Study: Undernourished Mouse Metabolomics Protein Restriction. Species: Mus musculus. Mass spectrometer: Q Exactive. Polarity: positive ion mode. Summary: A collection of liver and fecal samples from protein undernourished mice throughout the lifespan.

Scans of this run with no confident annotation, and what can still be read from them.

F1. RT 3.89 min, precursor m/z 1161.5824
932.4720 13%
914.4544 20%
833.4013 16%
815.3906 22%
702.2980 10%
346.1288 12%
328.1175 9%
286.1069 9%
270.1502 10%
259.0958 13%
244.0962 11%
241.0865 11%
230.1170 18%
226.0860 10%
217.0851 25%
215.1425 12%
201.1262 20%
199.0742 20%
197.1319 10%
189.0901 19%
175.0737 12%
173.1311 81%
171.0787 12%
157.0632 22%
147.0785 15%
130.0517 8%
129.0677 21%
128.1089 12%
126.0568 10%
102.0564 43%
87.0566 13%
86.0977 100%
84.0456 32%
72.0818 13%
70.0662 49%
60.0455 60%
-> Fragments with one fitting formula: 87.0566 C3H7N2O+, 86.0977 C5H12N+, 84.0456 C4H6NO+, 72.0818 C4H10N+, 70.0662 C4H8N+, 60.0455 C2H6NO+. Possible markers: 86.0977 (leucine or isoleucine immonium), 84.0456 (glutamate or glutamine fragment), 70.0662 (proline immonium).

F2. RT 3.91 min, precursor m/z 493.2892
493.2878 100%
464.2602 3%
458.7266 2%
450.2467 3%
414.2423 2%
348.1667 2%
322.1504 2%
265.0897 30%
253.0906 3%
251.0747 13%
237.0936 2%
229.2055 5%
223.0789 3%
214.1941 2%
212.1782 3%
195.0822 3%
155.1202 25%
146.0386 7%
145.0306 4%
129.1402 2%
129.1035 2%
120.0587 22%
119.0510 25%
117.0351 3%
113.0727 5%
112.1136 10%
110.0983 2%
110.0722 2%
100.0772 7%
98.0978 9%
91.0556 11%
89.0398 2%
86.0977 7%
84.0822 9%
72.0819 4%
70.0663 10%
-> Fragments with one fitting formula: 129.1035 C6H13N2O+, 91.0556 C7H7+, 89.0398 C7H5+, 86.0977 C5H12N+, 72.0819 C4H10N+, 70.0663 C4H8N+. Possible markers: 91.0556 (benzyl or tropylium), 86.0977 (leucine or isoleucine immonium), 70.0663 (proline immonium).

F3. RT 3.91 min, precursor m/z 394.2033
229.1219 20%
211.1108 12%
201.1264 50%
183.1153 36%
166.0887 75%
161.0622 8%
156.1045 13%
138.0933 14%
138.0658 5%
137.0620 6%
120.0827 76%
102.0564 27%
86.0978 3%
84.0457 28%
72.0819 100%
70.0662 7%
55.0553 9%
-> Fragments with one fitting formula: 84.0457 C4H6NO+, 72.0819 C4H10N+, 70.0662 C4H8N+, 55.0553 C4H7+. Possible markers: 84.0457 (glutamate or glutamine fragment).

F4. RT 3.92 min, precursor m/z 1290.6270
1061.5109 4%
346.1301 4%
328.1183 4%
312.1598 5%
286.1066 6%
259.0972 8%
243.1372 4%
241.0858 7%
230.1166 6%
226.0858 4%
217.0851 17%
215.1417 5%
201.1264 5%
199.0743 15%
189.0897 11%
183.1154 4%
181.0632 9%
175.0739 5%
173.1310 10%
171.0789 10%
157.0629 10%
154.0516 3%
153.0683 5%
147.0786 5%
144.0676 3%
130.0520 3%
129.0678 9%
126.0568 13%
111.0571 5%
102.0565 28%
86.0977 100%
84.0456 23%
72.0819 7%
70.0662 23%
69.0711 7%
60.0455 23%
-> Fragments with one fitting formula: 86.0977 C5H12N+, 84.0456 C4H6NO+, 72.0819 C4H10N+, 70.0662 C4H8N+, 69.0711 C5H9+, 60.0455 C2H6NO+. Possible markers: 86.0977 (leucine or isoleucine immonium), 84.0456 (glutamate or glutamine fragment), 70.0662 (proline immonium).

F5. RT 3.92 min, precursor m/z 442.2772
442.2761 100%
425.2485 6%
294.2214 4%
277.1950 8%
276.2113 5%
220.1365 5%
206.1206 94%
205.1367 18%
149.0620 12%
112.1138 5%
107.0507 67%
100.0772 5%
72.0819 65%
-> Fragments with one fitting formula: 72.0819 C4H10N+. Tentative formulas, best first: C22H40N3O4S+ (score 0.12, explains 93%).

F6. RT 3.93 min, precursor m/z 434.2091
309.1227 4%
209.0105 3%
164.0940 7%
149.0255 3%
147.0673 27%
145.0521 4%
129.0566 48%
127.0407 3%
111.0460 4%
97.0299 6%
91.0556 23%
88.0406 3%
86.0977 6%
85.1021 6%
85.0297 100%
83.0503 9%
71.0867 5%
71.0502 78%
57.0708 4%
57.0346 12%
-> Fragments with one fitting formula: 86.0977 C5H12N+, 85.1021 C6H13+, 85.0297 C4H5O2+, 83.0503 C5H7O+, 71.0867 C5H11+, 71.0502 C4H7O+, 57.0346 C3H5O+.

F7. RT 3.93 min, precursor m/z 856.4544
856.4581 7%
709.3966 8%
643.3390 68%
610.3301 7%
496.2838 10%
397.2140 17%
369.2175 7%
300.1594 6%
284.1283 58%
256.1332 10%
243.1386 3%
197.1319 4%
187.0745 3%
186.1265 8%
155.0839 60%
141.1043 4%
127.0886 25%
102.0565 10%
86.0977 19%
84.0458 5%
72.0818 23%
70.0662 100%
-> Fragments with one fitting formula: 86.0977 C5H12N+, 84.0458 C4H6NO+, 72.0818 C4H10N+, 70.0662 C4H8N+. Possible markers: 86.0977 (leucine or isoleucine immonium), 70.0662 (proline immonium).

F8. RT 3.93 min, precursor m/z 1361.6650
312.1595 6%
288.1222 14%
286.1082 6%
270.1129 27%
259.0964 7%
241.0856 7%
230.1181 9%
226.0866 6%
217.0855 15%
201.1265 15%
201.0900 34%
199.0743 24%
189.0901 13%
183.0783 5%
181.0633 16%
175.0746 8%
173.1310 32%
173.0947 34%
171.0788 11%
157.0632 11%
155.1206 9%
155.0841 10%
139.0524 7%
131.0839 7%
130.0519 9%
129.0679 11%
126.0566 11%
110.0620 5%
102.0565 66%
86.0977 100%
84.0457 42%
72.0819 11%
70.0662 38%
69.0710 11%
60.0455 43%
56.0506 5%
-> Fragments with one fitting formula: 86.0977 C5H12N+, 84.0457 C4H6NO+, 72.0819 C4H10N+, 70.0662 C4H8N+, 69.0710 C5H9+, 60.0455 C2H6NO+, 56.0506 C3H6N+. Possible markers: 86.0977 (leucine or isoleucine immonium), 84.0457 (glutamate or glutamine fragment), 70.0662 (proline immonium).
